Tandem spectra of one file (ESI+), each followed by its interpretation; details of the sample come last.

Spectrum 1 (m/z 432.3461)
Intense (over 20%): 414.335 [C27H44NO2+ (loss of H2O)],415.340,432.345 [C27H46NO3+ precursor] | Moderate (5 to 20%): 112.076 [C6H10NO+],140.107 [C8H14NO+],161.132 [C12H17+],162.128 [C11H16N+],255.210 [C19H27+ (loss of C8H19NO3)],273.220 [C19H29O+ (loss of C8H17NO2)] | Faint (up to 5%): 416.340
-> [M+H]+ of C27H45NO3; a weak lead is CC1CNC2C(C)C3C(CC4C5CCC6CC(O)CCC6(C)C5CCC43C)OC2(O)C1 or something close to it. (p = 0.51). Retention 350 s.
Structure candidates for C27H45NO3 [M+H]+, most likely first: CC1CNC2C(C)C3C(CC4C5CCC6CC(O)CCC6(C)C5CCC43C)OC2(O)C1, p=0.32 | CC1CNC2(CC1O)OC1CC3C4CCC5CC(O)CCC5(C)C4CCC3(C)C1C2C, p=0.06 | Peimine, CC1CCC2N(C1)CC1C3CC4C(CC(O)C5CC(O)CCC54C)C3CCC1C2(C)O, p=0.03 | other, p=0.59

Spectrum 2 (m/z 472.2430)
Intense (over 20%): 180.101 [C10H14NO2+],269.129 [C16H17N2O2+],287.138 [C16H19N2O3+ (loss of C9H15NO3)],328.153 [C19H22NO4+ (loss of C6H12N2O2)],329.152 [C23H21O2+ (loss of C2H13N3O4)],330.133 [C18H20NO5+ (loss of C7H14N2O)],347.160 [C18H23N2O5+ (loss of C7H11NO)],348.161,412.221 [C23H30N3O4+ (loss of C2H4O2)],472.243 [C25H34N3O6+ precursor]
-> Ion C25H34N3O6+, likely [M+H]+ of C25H33N3O6; structure open. A better scan would help confirm this. (p = 0.86). Retention 338 s.

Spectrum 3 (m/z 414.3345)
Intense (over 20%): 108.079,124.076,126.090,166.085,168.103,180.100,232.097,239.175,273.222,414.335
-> Tentative composition C27H44NO2+. Some main peaks are unassigned, so the spectrum may be mixed. Retention 353 s.

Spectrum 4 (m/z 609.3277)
Intense (over 20%): 180.102 [C10H14NO2+],303.169 [C17H23N2O3+] | Moderate (5 to 20%): 181.105,304.173,317.148 [C17H21N2O4+],359.195 [C20H27N2O4+],484.278 [C27H38N3O5+ (loss of C6H7NO2)] | Faint (up to 5%): 124.076 [C7H10NO+]
-> Ion C33H45N4O7+, likely [M+H]+ of C33H44N4O7; structure open. (p = 0.86). Retention 345 s.
Structure candidates for C33H44N4O7 [M+H]+, most likely first: CCC1=C(C)C(Cc2[nH]c(Cc3[nH]c(CC4NC(=O)C(C)=C4CCO)c(C)c3CCC(=O)O)c(CCC(=O)O)c2C)NC1=O, p=0.30 | CC=C1C(=O)NC(Cc2[nH]c(Cc3[nH]c(=CC4NC(=O)C(C)C4CC)c(=CO)c3CCC(=O)O)c(CCC(=O)O)c2C)C1C, p=0.04 | CCC1C(=O)NC(Cc2[nH]c(Cc3[nH]c(C=C4NC(=O)C(C)C4CC)c(C)c3CCC(=O)O)c(CCC(=O)O)c2C)C1=CO, p=0.04 | other, p=0.62

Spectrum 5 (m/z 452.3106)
Intense (over 20%): 110.072 [C5H8N3+],156.077 [C6H10N3O2+],406.305 [C23H40N3O3+ (loss of CH2O2)],452.311 [C24H42N3O5+ precursor] | Moderate (5 to 20%): 112.086 [C5H10N3+],180.100,325.151,407.306,408.316 | Faint (up to 5%): 111.060
-> Ion C24H42N3O5+, likely [M+H]+ of C24H41N3O5; structure open. (p = 0.89). Retention 346 s.
Structure candidates for C24H41N3O5 [M+H]+, most likely first: O=C(O)CCCCCCCCCCCCCCCCC(=O)NC(Cc1cnc[nH]1)C(=O)O (in silico), p=0.12 | O=C(CCCCCCCC1OC1CCCCCCCCO)NC(Cc1cnc[nH]1)C(=O)O (in silico), p=0.04 | other, p=0.84

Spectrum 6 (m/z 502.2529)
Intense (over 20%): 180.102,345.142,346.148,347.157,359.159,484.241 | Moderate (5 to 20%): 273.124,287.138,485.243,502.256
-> Tentative composition C26H36N3O7+. A better scan would help confirm this. Retention 341 s.

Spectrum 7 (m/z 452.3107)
Intense (over 20%): 110.071 [C5H8N3+],156.076 [C6H10N3O2+],325.155,406.305 [C23H40N3O3+ (loss of CH2O2)],452.310 [C24H42N3O5+ precursor] | Moderate (5 to 20%): 168.102 [C9H14NO2+],180.102 [C10H14NO2+],292.192 [C17H26NO3+ (loss of C7H16N2O2)],337.207,450.303
-> Ion C24H42N3O5+, likely [M+H]+ of C24H41N3O5; structure open. (p = 0.79). Retention 344 s.
Structure candidates for C24H41N3O5 [M+H]+, most likely first: O=C(O)CCCCCCCCCCCCCCCCC(=O)NC(Cc1cnc[nH]1)C(=O)O (in silico), p=0.14 | other, p=0.86

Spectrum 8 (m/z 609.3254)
Intense (over 20%): 180.102 [C10H14NO2+],303.170 [C17H23N2O3+] | Moderate (5 to 20%): 181.104,182.117 [C10H16NO2+],287.138 [C16H19N2O3+],304.172,307.200 [C17H27N2O3+],317.148 [C17H21N2O4+],347.157 [C13H23N4O7+],468.247 [C26H34N3O5+ (loss of C7H11NO2)]
-> Ion C33H45N4O7+, likely [M+H]+ of C33H44N4O7; structure open. (p = 0.83). Retention 338 s.
Structure candidates for C33H44N4O7 [M+H]+, most likely first: CCC1=C(C)C(Cc2[nH]c(Cc3[nH]c(CC4NC(=O)C(C)=C4CCO)c(C)c3CCC(=O)O)c(CCC(=O)O)c2C)NC1=O, p=0.30 | CC=C1C(=O)NC(Cc2[nH]c(Cc3[nH]c(=CC4NC(=O)C(C)C4CC)c(=CO)c3CCC(=O)O)c(CCC(=O)O)c2C)C1C, p=0.04 | CCC1C(=O)NC(Cc2[nH]c(Cc3[nH]c(C=C4NC(=O)C(C)C4CC)c(C)c3CCC(=O)O)c(CCC(=O)O)c2C)C1=CO, p=0.04 | other, p=0.62

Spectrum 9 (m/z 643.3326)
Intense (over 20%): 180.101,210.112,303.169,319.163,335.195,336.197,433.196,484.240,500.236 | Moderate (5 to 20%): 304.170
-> Formula candidates: C33H47N4O9+, score 0.16. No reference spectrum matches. Retention 341 s.

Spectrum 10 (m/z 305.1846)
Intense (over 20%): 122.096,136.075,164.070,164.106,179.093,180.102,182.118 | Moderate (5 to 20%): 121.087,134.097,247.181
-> Formula candidates: C17H25N2O3+, score 0.58. The first would be C17H24N2O3 as [M+H]+. Under C17H25N2O3+: main product ions: 247.181 C15H23N2O+, 182.118 C10H16NO2+, 180.102 C10H14NO2+, 164.106 C10H14NO+, 164.070 C9H10NO2+, 136.075 C8H10NO+, 134.097 C9H12N+, 122.096 C8H12N+, 121.087 C5H13O3+. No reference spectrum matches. Retention 352 s.

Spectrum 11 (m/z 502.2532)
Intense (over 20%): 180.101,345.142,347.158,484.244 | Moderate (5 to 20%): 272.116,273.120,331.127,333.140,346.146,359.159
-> Ion C26H36N3O7+, likely [M+H]+ of C26H35N3O7; structure open. Retention 343 s.

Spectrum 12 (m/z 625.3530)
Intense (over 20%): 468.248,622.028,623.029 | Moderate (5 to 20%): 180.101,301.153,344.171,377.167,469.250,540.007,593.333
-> Tentative composition C34H49N4O7+. A better scan would help confirm this. Some main peaks are unassigned, so the spectrum may be mixed. Retention 340 s.

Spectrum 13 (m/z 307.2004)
Intense (over 20%): 122.097 [C8H12N+ (loss of C9H15NO3)],180.101 [C10H14NO2+ (loss of C7H13NO)],182.118 [C10H16NO2+ (loss of C7H11NO)] | Moderate (5 to 20%): 123.099,126.092,138.092 [C8H12NO+ (loss of C9H15NO2)],164.071 [C9H10NO2+ (loss of C8H17NO)],164.106,183.122,247.180 [C15H23N2O+ (loss of C2H4O2)]
-> Tentative composition C17H27N2O3+. (p = 0.51). Retention 347 s.

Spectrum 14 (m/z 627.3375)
Intense (over 20%): 180.101 [C10H14NO2+],303.168,344.171 [C16H26NO7+],377.169 [C19H25N2O6+],468.247 [C26H34N3O5+ (loss of C7H13NO3)],469.250,502.252 [C26H36N3O7+ (loss of C7H11NO)],593.332,594.332 | Moderate (5 to 20%): 301.154 [C17H21N2O3+]
-> Ion C33H47N4O8+, likely [M+H]+ of C33H46N4O8; structure open. (p = 0.74). Retention 340 s.

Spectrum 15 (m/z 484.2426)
Intense (over 20%): 180.100,331.164 [C18H23N2O4+ (loss of C8H11NO2)],359.159 [C19H23N2O5+ (loss of C7H11NO)],360.160,361.174 [C19H25N2O5+ (loss of C7H9NO)] | Moderate (5 to 20%): 152.070 [C8H10NO2+],166.086 [C9H12NO2+],194.080 [C10H12NO3+],271.141 [C13H21NO5+•],332.167
-> Ion C26H34N3O6+, likely [M+H]+ of C26H33N3O6; structure open. Class: Tetrapyrroles and derivatives. (p = 0.87). Retention 341 s.

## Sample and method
Species: Homo sapiens
Mass spectrometer: maXis
Material: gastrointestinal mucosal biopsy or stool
Method: aqueous extract, maXis
Data set: Human dataset
